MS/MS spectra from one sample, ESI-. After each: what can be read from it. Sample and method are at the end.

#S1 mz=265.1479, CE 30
59.0137: 0.04 <C2H3O2->
96.9601: 0.09 <HO4S->
114.1559: 0.03
123.1320: 0.03
195.1386: 0.05 <C12H19O2- (loss of H6O2S)>
203.1443: 0.05
265.1478: 1.00 <precursor>
Interpretation: [M-H]- of C12H26O4S; a weak lead is Dodecyl sulfate, CCCCCCCCCCCCOS(=O)(=O)O or something close to it. (p = 0.55). Retention time: 0.8 min.
Candidates for C12H26O4S [M-H]-, with the chance of each: Dodecyl sulfate, CCCCCCCCCCCCOS(=O)(=O)O (0.55); something else (0.45)

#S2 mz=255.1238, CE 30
56.0195: 0.63
59.0137: 0.70 <C2H3O2->
85.0302: 1.00 <C4H5O2->
110.9592: 0.68
111.1155: 0.64
151.0769: 0.60 <C9H11O2->
157.0862: 0.63 <C8H13O3- (loss of C5H6O2)>
211.1330: 0.73
255.1259: 0.99 <precursor>
Interpretation: Best ion formula, uncertain: C13H19O5-. (p = 0.80) The spectrum may be mixed. Retention time: 0.8 min.

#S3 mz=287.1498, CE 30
59.0138: 1.00 <C2H3O2->
87.0088: 0.08 <C3H3O3->
113.0610: 0.09 <C6H9O2->
227.9746: 0.08
287.1517: 0.13 <precursor>
Interpretation: Best ion formula, uncertain: C14H23O6-. (p = 0.62) The spectrum may be mixed. Retention time: 0.8 min.

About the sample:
Sample origin: Caenorhabditis elegans
Instrument: Thermo Orbitrap ID-X Tribrid
Study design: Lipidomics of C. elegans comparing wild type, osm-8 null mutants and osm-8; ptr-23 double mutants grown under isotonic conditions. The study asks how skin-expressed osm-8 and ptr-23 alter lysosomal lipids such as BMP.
Run details: time: day 1 adult; method: negative mode lipidomics, C18; genotype: osm-8(dr170) mutant; material: whole worms (day 1 adults); medium: NGM plates with OP50, 51 mM NaCl
Dataset: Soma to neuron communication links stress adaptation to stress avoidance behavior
